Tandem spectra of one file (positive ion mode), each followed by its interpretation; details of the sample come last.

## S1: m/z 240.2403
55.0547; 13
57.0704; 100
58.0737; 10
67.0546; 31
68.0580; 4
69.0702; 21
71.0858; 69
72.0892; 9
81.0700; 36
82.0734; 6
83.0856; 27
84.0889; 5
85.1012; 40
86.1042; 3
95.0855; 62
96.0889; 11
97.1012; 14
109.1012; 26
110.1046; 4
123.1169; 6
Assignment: Ion C16H31O+, likely [M+H-H2O]+ of C16H32O2; structure open. The selected precursor is its M+1 isotope peak. (p = 0.92). RT = 496 s

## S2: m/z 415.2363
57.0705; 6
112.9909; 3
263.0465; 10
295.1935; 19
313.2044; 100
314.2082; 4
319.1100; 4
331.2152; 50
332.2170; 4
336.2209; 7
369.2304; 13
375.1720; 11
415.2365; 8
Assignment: Neutral losses: CH2O2 to 369.2304. Small ions: 57.0705 C4H9+. No confident formula. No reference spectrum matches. RT = 496 s

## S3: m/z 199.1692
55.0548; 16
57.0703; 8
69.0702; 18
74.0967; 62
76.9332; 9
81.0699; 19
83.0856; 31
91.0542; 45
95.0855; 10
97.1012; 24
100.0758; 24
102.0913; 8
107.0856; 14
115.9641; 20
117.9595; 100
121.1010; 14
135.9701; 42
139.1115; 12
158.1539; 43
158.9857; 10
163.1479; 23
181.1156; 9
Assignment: Composition C12H23O2+; not identified further. Much of the strong signal is not assigned to this ion. RT = 497 s

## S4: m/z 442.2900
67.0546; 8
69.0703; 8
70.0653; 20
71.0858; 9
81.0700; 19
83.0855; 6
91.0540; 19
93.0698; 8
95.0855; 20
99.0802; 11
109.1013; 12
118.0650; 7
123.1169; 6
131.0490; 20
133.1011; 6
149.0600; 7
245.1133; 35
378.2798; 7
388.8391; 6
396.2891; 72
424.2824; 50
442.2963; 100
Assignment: Small ions: 133.1011 C10H13+, 123.1169 C9H15+, 118.0650 C8H8N+, 109.1013 C8H13+, 99.0802 C6H11O+, 95.0855 C7H11+, 93.0698 C7H9+, 91.0540 C7H7+, 83.0855 C6H11+, 81.0700 C6H9+, 71.0858 C5H11+, 70.0653 C4H8N+, 69.0703 C5H9+, 67.0546 C5H7+. Often a marker: 91.0540 (benzyl or tropylium), 70.0653 (proline immonium); isomers are possible. No confident formula. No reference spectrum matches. RT = 498 s

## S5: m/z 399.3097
57.0704; 69 = C4H9+
67.0545; 17 = C5H7+
69.0702; 14 = C5H9+
71.0858; 73 = C5H11+
81.0700; 51 = C6H9+
83.0857; 20 = C6H11+
85.1013; 39 = C6H13+
95.0855; 66 = C7H11+
97.1011; 11 = C7H13+
109.1012; 20 = C8H13+
115.9645; 11
117.9596; 6
127.1118; 17 = C8H15O+
155.1429; 53 = C10H19O+
161.0293; 17
184.0734; 12 = C9H12O4+•
199.0741; 6
243.1590; 14 = C13H23O4+
271.1902; 100 = C15H27O4+
272.1922; 9
299.2214; 31 = C17H31O4+
359.1668; 20
Assignment: Ion formula probably C23H43O5+. (p = 0.70). RT = 498 s

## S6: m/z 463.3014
71.0857; 2 = C5H11+
140.1055; 2
184.9507; 2
319.2198; 2
337.2716; 3 = C19H38NaO3+
420.2847; 15
463.3020; 100 = precursor
Assignment: Ion formula probably C25H44NaO6+. A better scan would help confirm this. (p = 0.56). RT = 498 s

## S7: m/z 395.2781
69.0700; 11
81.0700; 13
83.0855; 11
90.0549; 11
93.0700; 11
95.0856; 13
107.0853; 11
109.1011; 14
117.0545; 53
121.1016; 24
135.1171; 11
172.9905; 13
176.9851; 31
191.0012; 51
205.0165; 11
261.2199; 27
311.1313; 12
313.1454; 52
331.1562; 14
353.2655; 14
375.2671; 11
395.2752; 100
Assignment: Small ions: 135.1171 C10H15+, 121.1016 C9H13+, 117.0545 C5H9O3+, 109.1011 C8H13+, 107.0853 C8H11+, 95.0856 C7H11+, 93.0700 C7H9+, 90.0549 C3H8NO2+, 83.0855 C6H11+, 81.0700 C6H9+, 69.0700 C5H9+. No confident formula. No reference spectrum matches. RT = 498 s

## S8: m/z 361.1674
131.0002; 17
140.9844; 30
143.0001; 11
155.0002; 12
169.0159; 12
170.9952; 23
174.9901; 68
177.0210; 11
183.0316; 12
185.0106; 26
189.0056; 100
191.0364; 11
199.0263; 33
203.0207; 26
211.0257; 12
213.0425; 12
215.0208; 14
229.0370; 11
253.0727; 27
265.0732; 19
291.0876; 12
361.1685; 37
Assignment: Probably not a sample metabolite as such: nickel adduct ion, NiC17H35O2S+. (p = 0.69). RT = 499 s

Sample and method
Source: Escherichia coli
Acquired on: Q Exactive
Study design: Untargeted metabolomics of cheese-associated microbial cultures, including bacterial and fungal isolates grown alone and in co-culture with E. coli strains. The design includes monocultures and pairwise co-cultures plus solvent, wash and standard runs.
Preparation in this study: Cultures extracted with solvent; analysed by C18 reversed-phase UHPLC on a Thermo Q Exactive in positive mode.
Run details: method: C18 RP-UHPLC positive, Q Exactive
Project: cheese cultures - Jan 2018
Keywords: cheese, bacteria, fungi, untargeted
Repository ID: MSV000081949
